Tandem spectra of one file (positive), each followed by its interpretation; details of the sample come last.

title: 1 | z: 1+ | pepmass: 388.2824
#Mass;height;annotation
74.0603;0.09;C3H8NO+
92.0705;0.14;C3H10NO2+
136.9604;0.02;
173.9508;0.03;
360.2881;0.07;C21H39NNaO2+ (CO lost)
370.3304;0.16;
388.2826;1.00;C22H39NNaO3+ (precursor)
ID: Composition C22H39NNaO3+; not identified further. Another ion of the same compound would help confirm this. Observed at 6.6 min.

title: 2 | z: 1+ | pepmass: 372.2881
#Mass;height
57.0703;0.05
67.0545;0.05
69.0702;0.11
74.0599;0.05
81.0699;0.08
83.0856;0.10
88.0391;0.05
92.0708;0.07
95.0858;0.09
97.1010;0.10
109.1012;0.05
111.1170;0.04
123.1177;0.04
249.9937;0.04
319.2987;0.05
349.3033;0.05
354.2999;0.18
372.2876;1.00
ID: Small ions: 111.1170 C8H15+, 109.1012 C8H13+, 97.1010 C7H13+, 95.0858 C7H11+, 92.0708 C3H10NO2+, 88.0391 C3H6NO2+, 83.0856 C6H11+, 81.0699 C6H9+, 74.0599 C3H8NO+, 69.0702 C5H9+, 67.0545 C5H7+, 57.0703 C4H9+. Observed at 6.7 min.

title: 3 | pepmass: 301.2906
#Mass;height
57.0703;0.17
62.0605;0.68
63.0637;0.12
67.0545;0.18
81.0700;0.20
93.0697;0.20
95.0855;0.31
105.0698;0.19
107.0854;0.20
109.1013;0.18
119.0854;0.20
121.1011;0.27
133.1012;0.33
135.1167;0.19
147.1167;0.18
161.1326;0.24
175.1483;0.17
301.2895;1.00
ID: Small ions: 161.1326 C12H17+, 147.1167 C11H15+, 135.1167 C10H15+, 133.1012 C10H13+, 121.1011 C9H13+, 119.0854 C9H11+, 109.1013 C8H13+, 107.0854 C8H11+, 105.0698 C8H9+, 95.0855 C7H11+, 93.0697 C7H9+, 81.0700 C6H9+, 67.0545 C5H7+, 62.0605 C2H8NO+, 57.0703 C4H9+. Observed at 7.3 min.

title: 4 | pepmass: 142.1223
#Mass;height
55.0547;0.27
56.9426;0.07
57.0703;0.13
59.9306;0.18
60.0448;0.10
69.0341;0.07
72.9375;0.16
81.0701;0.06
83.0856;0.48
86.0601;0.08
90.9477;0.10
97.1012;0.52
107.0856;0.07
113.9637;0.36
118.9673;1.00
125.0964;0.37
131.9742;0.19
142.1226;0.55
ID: Composition C8H16NO+; not identified further. Observed at 7.9 min.

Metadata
Source given for the study: environmental samples
Acquired on: Q Exactive
Preparation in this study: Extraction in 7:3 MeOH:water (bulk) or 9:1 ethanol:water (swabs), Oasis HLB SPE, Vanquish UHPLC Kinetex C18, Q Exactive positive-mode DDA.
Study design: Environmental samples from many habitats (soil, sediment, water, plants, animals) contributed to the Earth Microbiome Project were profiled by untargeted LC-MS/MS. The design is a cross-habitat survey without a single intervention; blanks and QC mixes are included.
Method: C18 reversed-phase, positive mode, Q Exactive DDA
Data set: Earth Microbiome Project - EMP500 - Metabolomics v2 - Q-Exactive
